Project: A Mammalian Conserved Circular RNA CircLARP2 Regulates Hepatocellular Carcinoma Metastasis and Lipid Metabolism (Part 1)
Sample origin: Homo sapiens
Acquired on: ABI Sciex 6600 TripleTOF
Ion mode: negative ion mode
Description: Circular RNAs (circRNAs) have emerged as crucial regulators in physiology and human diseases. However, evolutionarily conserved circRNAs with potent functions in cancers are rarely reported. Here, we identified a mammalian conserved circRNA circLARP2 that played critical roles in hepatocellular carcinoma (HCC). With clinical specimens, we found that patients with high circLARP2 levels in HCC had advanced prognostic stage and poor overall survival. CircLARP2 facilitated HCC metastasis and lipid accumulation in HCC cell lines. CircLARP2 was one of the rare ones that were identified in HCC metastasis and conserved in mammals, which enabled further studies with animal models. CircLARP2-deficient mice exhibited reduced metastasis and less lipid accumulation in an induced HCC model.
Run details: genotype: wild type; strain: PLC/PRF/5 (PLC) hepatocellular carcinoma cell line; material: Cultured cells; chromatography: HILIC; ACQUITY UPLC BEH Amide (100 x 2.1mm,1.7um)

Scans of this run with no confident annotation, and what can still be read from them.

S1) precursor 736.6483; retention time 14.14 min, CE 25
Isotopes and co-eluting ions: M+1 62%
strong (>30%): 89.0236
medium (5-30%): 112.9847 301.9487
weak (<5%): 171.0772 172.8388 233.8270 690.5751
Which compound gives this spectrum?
Best ion formula, uncertain: C45H86NO6-. This ion alone may not settle the call.

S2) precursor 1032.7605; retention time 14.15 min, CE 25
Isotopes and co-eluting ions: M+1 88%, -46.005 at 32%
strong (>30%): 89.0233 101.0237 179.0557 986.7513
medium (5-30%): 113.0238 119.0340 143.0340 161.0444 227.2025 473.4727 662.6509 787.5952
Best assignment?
Ion formula C56H106NO15-; adduct and structure open.

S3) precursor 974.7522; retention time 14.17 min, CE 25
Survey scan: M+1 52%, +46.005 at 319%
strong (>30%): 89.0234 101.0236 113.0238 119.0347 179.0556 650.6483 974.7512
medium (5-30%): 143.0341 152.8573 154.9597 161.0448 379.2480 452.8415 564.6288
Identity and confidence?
Fragment formulas: 650.6483 C42H84NO3-, 119.0347 C4H7O4-. Ion formula C54H104NO13-; adduct and structure open.

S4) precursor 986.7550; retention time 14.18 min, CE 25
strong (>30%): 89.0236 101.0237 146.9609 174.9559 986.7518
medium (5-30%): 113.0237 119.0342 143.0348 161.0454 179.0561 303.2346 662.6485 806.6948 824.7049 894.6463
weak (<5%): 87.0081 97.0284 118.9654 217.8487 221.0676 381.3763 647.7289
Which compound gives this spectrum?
Best ion formula, uncertain: C55H104NO13-. The spectrum may be mixed.

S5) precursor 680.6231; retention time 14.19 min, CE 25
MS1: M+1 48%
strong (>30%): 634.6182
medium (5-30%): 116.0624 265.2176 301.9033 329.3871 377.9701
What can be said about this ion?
Losses from the precursor: CH2O2 to 634.6182. Ion formula C42H82NO5-; adduct and structure open. This scan alone may not settle the call. (p = 0.96)

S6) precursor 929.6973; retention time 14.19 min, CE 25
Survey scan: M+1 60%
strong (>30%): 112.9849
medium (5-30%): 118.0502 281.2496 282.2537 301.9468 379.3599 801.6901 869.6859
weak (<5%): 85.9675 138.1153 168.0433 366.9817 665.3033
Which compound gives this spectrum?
Best ion formula, uncertain: C49H99N2NaO10P-. This ion alone may not settle the call.

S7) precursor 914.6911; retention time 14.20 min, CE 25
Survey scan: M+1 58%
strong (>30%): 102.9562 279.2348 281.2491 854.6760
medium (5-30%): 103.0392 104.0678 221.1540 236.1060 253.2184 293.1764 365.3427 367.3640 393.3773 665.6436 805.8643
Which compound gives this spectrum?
Best ion formula, uncertain: C51H97NO10P-. This scan alone may not settle the call.

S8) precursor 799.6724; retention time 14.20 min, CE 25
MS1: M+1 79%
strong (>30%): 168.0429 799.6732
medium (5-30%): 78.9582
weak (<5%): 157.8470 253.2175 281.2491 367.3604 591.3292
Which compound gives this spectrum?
C46H92N2O6P-; most likely C46H93N2O6P as [M-H]-. No structure assigned. (p = 0.72)

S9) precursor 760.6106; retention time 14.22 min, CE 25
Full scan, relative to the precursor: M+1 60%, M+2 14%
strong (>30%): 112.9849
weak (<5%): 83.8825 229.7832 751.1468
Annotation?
Best ion formula, uncertain: C44H83NNaO7-. This ion alone may not settle the call.

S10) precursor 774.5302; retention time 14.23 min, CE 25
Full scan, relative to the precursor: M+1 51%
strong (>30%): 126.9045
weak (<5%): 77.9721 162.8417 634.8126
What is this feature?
Best ion formula, uncertain: C41H77NO10P-. This scan alone may not settle the call. Some main peaks are unassigned, so the spectrum may be mixed.

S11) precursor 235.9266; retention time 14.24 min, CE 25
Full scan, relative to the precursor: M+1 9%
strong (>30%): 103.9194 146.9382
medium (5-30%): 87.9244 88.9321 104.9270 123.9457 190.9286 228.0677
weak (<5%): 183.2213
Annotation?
Reads as inorganic or metal-containing ion. (p = 0.80)

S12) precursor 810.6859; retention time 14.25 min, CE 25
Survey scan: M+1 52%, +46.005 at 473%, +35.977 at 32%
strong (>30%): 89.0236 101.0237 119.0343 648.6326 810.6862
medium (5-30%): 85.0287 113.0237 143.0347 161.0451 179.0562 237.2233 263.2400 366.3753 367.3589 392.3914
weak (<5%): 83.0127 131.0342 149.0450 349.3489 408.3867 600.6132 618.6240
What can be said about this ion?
Losses from the precursor: C6H10O5 to 648.6326. Lipid HexCer 42:1;O2 (C48H93NO8, [M-H]-); chains and positions are not fixed.

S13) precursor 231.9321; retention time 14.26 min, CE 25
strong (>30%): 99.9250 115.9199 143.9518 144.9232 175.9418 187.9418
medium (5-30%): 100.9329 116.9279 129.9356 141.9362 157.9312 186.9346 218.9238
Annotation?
Reads as inorganic or metal-containing ion. (p = 0.80)

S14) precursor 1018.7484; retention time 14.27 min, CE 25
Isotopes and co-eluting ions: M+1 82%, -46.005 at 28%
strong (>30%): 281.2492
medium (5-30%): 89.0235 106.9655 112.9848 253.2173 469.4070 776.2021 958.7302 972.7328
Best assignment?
Best ion formula, uncertain: C55H104NO15-. This scan alone may not settle the call. (p = 0.68)

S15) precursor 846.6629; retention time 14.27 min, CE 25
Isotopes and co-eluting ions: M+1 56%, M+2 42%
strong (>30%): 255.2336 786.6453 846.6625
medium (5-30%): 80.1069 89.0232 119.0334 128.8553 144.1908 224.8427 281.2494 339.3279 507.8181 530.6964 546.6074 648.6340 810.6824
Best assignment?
C47H93NO9P-; most likely C46H92NO7P as [M+HCOO]-. No structure assigned. Class: Glycerophospholipids. This scan alone may not settle the call. (p = 0.81)
